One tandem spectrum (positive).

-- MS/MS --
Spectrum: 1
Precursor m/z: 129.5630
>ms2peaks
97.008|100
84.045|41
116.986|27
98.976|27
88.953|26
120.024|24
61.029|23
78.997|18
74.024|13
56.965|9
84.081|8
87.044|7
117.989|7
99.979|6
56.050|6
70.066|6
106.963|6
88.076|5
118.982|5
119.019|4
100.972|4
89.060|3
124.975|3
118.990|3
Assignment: No confident formula. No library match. RT = 44 s

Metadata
Mass spectrometer: Q Exactive Plus
This injection: state: OH; method: C18 reverse phase, positive mode, Q Exactive Plus; material: backyard soil; extract: methanol/dichloromethane/ethyl acetate/acetonitrile 1:1:1:1; setting: city: Pataskala
Study: Universtiy of Oklahoma USA soils 2019
